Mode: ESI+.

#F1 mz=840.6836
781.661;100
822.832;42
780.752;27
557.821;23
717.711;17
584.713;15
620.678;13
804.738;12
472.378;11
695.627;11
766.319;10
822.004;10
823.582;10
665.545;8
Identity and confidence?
The ion is C49H95NO7P+. This scan alone may not settle the call. RT 66.4 min.

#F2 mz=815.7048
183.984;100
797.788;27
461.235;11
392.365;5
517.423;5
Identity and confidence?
The ion is C47H96N2O6P+. Much of the strong signal is not assigned to this ion. RT 66.3 min.

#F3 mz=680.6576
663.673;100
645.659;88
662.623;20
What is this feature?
Reads as inorganic or metal-containing ion. (p = 0.65). RT 66.3 min.

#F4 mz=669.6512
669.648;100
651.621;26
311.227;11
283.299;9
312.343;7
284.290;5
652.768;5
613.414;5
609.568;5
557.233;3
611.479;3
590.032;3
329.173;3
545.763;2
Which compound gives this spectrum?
Ion formula probably C41H85N2O4+. This ion alone may not settle the call. RT 66.3 min.

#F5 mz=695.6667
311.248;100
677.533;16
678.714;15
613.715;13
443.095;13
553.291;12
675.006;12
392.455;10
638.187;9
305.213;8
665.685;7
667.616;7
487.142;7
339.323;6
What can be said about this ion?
Ion formula probably C43H87N2O4+. This ion alone may not settle the call. RT 66.2 min.

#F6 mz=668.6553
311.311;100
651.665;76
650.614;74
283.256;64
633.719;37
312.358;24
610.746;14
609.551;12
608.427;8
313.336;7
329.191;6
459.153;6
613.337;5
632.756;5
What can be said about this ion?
Ion formula probably C42H86NO4+. RT 67.0 min.

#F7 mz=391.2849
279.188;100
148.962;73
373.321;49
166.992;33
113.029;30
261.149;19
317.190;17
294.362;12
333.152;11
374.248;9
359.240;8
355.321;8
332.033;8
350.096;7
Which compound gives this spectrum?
Ion formula probably C24H39O4+. This scan alone may not settle the call. Much of the strong signal is not assigned to this ion. RT 66.6 min.

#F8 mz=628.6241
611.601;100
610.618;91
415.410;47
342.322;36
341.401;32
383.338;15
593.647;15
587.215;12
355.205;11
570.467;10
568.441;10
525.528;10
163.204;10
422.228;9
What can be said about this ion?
Ion formula probably C39H82NO4+. RT 66.2 min.

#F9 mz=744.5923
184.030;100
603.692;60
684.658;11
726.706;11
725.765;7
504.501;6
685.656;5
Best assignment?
Ion formula probably C42H83NO7P+. This scan alone may not settle the call. RT 66.5 min.

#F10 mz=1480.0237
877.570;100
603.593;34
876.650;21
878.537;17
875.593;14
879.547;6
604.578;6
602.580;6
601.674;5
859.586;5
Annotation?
Ion formula probably C81H150NaO17P2+. This scan alone may not settle the call. Much of the strong signal is not assigned to this ion. RT 66.7 min.

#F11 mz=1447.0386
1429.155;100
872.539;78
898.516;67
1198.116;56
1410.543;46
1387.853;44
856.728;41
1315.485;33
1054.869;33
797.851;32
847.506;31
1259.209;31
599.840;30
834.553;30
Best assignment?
Ion formula probably C79H150NO17P2+. Much of the strong signal is not assigned to this ion. RT 66.7 min.

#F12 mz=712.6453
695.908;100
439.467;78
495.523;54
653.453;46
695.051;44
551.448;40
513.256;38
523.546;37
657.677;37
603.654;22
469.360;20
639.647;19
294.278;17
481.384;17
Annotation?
Ion formula probably C43H86NO6+. RT 66.6 min.

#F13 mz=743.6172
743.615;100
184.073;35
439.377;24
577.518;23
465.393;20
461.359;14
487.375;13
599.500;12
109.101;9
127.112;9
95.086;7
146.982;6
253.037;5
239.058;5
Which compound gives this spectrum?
Low-mass fragments fit 127.112 C8H15O+, 109.101 C8H13+, 95.086 C7H11+. RT 66.8 min.

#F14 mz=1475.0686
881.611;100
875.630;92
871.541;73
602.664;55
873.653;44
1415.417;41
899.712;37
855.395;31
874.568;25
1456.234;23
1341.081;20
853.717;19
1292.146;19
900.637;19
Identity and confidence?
Ion formula probably C81H154NO17P2+. Much of the strong signal is not assigned to this ion. RT 66.7 min.

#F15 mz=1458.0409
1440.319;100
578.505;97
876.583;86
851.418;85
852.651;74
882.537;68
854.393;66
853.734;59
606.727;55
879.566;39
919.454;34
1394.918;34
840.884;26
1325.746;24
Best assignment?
Ion formula probably C81H151O17P2+. This ion alone may not settle the call. Much of the strong signal is not assigned to this ion. RT 66.9 min.

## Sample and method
Organism: Homo sapiens
Acquired on: LTQ Orbitrap Velos
Strain: Calu-3
Material: cultured lung cells, lipid extract
Extract: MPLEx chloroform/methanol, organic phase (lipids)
Treatment: mock infection
Method: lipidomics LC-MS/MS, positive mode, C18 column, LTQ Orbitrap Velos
Time: 36 h
Study: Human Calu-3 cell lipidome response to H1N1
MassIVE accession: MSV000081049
